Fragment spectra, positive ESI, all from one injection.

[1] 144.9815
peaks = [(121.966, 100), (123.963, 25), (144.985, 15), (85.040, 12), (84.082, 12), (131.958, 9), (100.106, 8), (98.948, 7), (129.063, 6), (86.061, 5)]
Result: Likely inorganic or metal-containing ion. (p = 0.80). Observed at 9.1 min.

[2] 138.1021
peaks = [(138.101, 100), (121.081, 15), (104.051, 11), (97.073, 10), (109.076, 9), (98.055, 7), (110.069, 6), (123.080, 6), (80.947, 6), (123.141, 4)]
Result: Best ion formula, uncertain: C7H12N3+. This scan alone may not settle the call. Observed at 8.6 min.

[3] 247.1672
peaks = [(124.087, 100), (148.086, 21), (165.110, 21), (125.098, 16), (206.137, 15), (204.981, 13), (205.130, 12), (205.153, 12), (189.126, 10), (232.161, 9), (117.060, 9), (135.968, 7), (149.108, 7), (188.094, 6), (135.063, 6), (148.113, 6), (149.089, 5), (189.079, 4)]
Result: Best ion formula, uncertain: C12H19N6+. This scan alone may not settle the call. Observed at 8.9 min.

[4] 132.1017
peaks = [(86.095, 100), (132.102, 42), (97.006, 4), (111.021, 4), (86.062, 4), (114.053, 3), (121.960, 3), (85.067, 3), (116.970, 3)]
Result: [M+H]+ of C6H13NO2; a weak lead is Leucine, CC(C)CC(N)C(=O)O or something close to it. This scan alone may not settle the call. (p = 0.58). Observed at 9.0 min.
Peak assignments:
  86.095 C5H12N+
  132.102 C6H14NO2+ precursor
Chance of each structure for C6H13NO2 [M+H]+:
  Leucine, CC(C)CC(N)C(=O)O, p=0.58
  Isoleucine, CCC(C)C(N)C(=O)O, p=0.05
  other, p=0.37

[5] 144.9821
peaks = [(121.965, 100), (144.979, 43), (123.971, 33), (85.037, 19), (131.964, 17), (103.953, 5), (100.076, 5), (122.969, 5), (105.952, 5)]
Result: Likely inorganic or metal-containing ion. (p = 0.80). Observed at 9.2 min.

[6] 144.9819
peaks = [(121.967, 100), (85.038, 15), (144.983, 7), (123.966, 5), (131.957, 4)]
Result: Likely formula C2H6ClO3P ([M+H]+, ion C2H7ClO3P+). Some main peaks are unassigned, so the spectrum may be mixed. Observed at 8.9 min.

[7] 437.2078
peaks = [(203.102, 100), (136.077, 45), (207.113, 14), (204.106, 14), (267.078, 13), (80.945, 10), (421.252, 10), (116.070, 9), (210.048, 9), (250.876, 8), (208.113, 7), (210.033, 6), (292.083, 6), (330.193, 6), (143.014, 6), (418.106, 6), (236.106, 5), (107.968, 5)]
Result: Best ion formula, uncertain: C25H29N2O5+. (p = 0.63). Observed at 9.4 min.
Peak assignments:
  116.070 C5H10NO2+
  203.102 C8H15N2O4+
  207.113 C11H15N2O2+
  208.113 C15H14N+
  236.106 C16H14NO+
  267.078 C15H11N2O3+

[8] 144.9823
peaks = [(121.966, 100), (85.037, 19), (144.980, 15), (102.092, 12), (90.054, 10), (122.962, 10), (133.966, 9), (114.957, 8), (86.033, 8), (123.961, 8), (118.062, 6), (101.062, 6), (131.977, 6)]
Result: Ion formula C2H7ClO3P+; adduct and structure open. This scan alone may not settle the call. Some main peaks are unassigned, so the spectrum may be mixed. Observed at 9.0 min.

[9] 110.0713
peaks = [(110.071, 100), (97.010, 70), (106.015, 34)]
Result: Best ion formula, uncertain: C5H8N3+. This scan alone may not settle the call. Observed at 8.5 min.

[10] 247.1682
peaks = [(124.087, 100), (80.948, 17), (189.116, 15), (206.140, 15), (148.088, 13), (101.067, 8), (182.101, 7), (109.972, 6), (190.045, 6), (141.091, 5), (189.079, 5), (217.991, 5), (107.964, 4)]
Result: Best ion formula, uncertain: C12H19N6+. This scan alone may not settle the call. (p = 0.84). Observed at 8.9 min.
Peak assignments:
  124.087 C6H10N3+
  206.140 C10H16N5+

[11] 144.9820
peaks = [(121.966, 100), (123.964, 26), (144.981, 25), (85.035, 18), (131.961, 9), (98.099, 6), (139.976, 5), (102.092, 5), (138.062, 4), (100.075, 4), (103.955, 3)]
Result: Likely inorganic or metal-containing ion. (p = 0.80). Observed at 8.9 min.

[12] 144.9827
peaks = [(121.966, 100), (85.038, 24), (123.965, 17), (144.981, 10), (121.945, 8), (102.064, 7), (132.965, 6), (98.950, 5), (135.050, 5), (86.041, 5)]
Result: Likely inorganic or metal-containing ion. (p = 0.80). Observed at 9.2 min.

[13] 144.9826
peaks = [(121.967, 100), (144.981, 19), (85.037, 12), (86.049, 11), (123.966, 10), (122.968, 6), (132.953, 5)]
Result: Best ion formula, uncertain: C2H7ClO3P+. This scan alone may not settle the call. Some main peaks are unassigned, so the spectrum may be mixed. Observed at 9.2 min.

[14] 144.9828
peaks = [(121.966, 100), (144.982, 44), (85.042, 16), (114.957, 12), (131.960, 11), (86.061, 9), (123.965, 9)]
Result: Likely inorganic or metal-containing ion. (p = 0.80). Observed at 9.3 min.

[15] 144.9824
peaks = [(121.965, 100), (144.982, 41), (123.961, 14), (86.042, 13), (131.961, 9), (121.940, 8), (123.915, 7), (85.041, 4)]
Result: Likely inorganic or metal-containing ion. (p = 0.80). Observed at 9.1 min.

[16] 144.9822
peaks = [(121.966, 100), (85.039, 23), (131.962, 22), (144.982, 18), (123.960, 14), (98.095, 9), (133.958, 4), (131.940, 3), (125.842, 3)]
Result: Likely inorganic or metal-containing ion. (p = 0.80). Observed at 8.9 min.

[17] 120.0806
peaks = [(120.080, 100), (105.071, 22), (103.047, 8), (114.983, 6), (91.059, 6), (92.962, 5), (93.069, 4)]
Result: Ion formula C8H10N+; adduct and structure open. This scan alone may not settle the call. Observed at 9.4 min.

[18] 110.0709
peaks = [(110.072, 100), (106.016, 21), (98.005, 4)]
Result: Ion formula C5H8N3+; adduct and structure open. This scan alone may not settle the call. Observed at 9.1 min.

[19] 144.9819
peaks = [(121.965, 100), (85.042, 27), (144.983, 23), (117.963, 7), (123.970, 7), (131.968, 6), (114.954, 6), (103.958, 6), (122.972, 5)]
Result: Likely inorganic or metal-containing ion. (p = 0.80). Observed at 8.8 min.

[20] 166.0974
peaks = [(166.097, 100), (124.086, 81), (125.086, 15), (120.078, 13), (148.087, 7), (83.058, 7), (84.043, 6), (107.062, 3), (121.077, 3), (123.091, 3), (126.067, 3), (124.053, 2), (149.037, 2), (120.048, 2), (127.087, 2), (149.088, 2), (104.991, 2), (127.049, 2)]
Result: Likely formula C8H11N3O ([M+H]+, ion C8H12N3O+). This scan alone may not settle the call. (p = 0.92). Observed at 8.9 min.
Peak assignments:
  107.062 C6H7N2+
  121.077 C7H9N2+
  124.086 C6H10N3+
  148.087 C8H10N3+
  166.097 C8H12N3O+ precursor
Chance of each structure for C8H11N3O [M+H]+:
  N-(2,5-dimethylpyrimidin-4-yl)acetamide, CC(=O)Nc1nc(C)ncc1C (in silico), p=0.07
  N-(4,6-dimethylpyrimidin-2-yl)acetamide, CC(=O)Nc1nc(C)cc(C)n1, p=0.03
  other, p=0.90

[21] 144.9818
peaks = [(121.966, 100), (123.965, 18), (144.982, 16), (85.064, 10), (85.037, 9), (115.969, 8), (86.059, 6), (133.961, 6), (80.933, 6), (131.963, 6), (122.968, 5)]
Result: Likely inorganic or metal-containing ion. (p = 0.80). Observed at 9.0 min.

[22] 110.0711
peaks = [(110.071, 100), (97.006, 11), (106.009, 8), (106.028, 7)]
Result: Best ion formula, uncertain: C5H8N3+. Observed at 8.5 min.

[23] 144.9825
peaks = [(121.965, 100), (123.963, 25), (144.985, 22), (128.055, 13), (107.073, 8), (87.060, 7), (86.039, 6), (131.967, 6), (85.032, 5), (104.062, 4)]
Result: Ion formula C2H7ClO3P+; adduct and structure open. This scan alone may not settle the call. Some main peaks are unassigned, so the spectrum may be mixed. Observed at 8.9 min.

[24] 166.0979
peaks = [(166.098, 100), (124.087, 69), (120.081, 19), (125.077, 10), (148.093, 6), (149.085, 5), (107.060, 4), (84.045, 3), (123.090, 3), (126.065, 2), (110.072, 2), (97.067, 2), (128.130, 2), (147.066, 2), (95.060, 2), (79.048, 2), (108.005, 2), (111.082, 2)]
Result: Likely formula C8H11N3O ([M+H]+, ion C8H12N3O+). This scan alone may not settle the call. (p = 0.92). Observed at 8.9 min.
Peak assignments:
  84.045 C4H6NO+
  107.060 C6H7N2+
  124.087 C6H10N3+
  166.098 C8H12N3O+ precursor
Chance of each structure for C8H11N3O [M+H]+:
  N-(2,5-dimethylpyrimidin-4-yl)acetamide, CC(=O)Nc1nc(C)ncc1C (in silico), p=0.07
  N-(4,6-dimethylpyrimidin-2-yl)acetamide, CC(=O)Nc1nc(C)cc(C)n1, p=0.03
  other, p=0.90

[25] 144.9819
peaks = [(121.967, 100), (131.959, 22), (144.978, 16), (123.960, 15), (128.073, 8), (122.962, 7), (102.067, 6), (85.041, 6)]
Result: Likely inorganic or metal-containing ion. (p = 0.80). Observed at 8.9 min.

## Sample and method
Organism: Escherichia coli
Mass spectrometer: maXis 4G
Preparation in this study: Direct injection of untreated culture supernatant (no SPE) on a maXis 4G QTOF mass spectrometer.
Sample metadata: setting: American Gut bloom isolates; material: culture supernatant; extract: untreated, no SPE; method: direct injection, maXis 4G
Data set: AMG Bloom Attack untreated supernatant
Repository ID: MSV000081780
